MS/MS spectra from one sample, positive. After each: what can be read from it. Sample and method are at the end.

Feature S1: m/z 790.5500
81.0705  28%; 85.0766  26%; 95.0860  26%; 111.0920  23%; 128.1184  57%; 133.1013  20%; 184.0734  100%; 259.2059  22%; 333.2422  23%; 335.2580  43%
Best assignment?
Small ions: 133.1013 C10H13+, 128.1184 C6H14N3+, 111.0920 C6H11N2+, 95.0860 C7H11+, 85.0766 C4H9N2+, 81.0705 C6H9+. RT 6.1 min.

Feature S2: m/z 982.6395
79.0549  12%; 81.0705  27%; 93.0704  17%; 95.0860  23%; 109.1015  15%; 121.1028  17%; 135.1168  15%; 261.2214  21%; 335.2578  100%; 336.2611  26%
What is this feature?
Small ions: 135.1168 C10H15+, 109.1015 C8H13+, 95.0860 C7H11+, 93.0704 C7H9+, 81.0705 C6H9+, 79.0549 C6H7+. RT 6.0 min.

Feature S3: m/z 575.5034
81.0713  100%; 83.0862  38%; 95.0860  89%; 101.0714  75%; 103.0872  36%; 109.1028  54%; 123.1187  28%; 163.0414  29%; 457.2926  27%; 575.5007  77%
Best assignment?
Small ions: 103.0872 C4H11N2O+, 101.0714 C4H9N2O+, 95.0860 C7H11+, 83.0862 C6H11+. RT 6.1 min.

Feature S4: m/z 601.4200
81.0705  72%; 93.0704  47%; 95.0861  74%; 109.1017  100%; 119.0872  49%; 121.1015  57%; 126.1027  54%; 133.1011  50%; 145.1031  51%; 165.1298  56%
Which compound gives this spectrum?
Small ions: 133.1011 C10H13+, 126.1027 C6H12N3+, 121.1015 C9H13+, 109.1017 C8H13+, 95.0861 C7H11+, 93.0704 C7H9+, 81.0705 C6H9+. RT 6.1 min.

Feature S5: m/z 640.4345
89.0611  43%; 93.0703  52% "C7H9+"; 105.0702  49% "C8H9+"; 107.0858  55% "C8H11+"; 119.0857  96% "C9H11+"; 121.1016  53% "C9H13+"; 133.1012  100% "C10H13+"; 145.1011  88% "C11H13+"; 157.1014  45% "C12H13+"; 159.1170  43% "C12H15+"
What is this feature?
Tentative composition C42H58NO4+. RT 6.1 min.

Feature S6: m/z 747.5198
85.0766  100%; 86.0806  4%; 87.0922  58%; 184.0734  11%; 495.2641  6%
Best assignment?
Small ions: 87.0922 C4H11N2+, 85.0766 C4H9N2+. RT 6.1 min.

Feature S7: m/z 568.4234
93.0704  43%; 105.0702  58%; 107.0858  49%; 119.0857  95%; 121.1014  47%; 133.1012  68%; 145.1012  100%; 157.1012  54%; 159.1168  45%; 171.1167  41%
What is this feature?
Tentative formulas, best first: C32H58NO7+ (score 0.28, explains 100%). Small ions: 171.1167 C13H15+, 159.1168 C12H15+, 157.1012 C12H13+, 145.1012 C11H13+, 133.1012 C10H13+, 121.1014 C9H13+, 119.0857 C9H11+, 107.0858 C8H11+, 105.0702 C8H9+, 93.0704 C7H9+. RT 6.0 min.

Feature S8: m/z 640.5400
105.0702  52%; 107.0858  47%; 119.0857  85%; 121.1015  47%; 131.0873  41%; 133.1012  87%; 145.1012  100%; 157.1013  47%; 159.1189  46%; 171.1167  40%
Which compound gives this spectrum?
Small ions: 171.1167 C13H15+, 157.1013 C12H13+, 145.1012 C11H13+, 133.1012 C10H13+, 121.1015 C9H13+, 119.0857 C9H11+, 107.0858 C8H11+, 105.0702 C8H9+. RT 6.0 min.

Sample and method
Organism: Zea mays
Mass spectrometer: Q-Exactive
Method: Q-Exactive LC-MS/MS
Health: infected
Dataset: 3D-Maize I
